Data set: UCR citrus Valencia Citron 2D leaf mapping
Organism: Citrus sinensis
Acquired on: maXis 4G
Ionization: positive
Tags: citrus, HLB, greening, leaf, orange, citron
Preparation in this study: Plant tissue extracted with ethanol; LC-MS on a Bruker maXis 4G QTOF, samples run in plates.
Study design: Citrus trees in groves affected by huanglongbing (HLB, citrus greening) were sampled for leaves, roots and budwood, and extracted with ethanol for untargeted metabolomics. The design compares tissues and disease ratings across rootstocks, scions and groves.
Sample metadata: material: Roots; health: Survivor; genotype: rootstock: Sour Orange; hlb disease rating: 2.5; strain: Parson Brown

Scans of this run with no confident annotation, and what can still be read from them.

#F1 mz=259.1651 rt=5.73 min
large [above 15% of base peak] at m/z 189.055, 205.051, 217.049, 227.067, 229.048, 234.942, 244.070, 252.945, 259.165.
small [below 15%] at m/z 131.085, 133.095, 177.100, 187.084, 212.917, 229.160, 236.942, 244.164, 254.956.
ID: Low-mass fragments fit 133.095 C5H13N2O2+. No confident formula. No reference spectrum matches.

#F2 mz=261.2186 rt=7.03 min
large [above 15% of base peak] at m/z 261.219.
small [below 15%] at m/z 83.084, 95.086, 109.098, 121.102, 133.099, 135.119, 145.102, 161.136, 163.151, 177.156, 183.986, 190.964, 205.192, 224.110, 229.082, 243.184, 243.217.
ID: Ion formula C18H29O+; adduct and structure open. Possibly formed in the source.

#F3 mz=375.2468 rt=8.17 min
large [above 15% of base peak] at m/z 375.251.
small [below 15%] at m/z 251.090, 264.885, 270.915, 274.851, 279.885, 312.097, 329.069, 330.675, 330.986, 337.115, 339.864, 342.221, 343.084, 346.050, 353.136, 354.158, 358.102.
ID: Ion formula probably C21H36NaO4+. Another ion of the same compound would help confirm this.

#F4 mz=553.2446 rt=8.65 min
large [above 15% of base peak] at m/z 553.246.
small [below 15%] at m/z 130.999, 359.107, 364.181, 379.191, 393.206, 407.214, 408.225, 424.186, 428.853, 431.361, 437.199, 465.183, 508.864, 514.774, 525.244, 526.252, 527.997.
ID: Losses from the precursor: CO to 525.244. No confident formula. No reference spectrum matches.

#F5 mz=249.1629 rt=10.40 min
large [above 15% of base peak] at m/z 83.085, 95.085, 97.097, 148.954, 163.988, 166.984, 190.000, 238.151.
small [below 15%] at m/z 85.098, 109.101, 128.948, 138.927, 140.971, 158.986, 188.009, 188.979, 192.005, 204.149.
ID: Low-mass fragments fit 109.101 C8H13+, 83.085 C6H11+. No confident formula. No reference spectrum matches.

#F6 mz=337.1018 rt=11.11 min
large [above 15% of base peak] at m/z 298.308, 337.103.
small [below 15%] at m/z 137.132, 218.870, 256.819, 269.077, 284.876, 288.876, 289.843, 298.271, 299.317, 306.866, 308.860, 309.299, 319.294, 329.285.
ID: Ion formula probably C18H18NaO5+. This scan alone may not settle the call. Some main peaks are unassigned, so the spectrum may be mixed.

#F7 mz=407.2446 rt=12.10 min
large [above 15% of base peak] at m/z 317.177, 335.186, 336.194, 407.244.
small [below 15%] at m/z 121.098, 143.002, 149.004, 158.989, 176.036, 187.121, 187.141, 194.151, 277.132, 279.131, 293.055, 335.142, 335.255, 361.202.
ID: Losses from the precursor: C2H6O to 361.202. No confident formula. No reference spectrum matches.
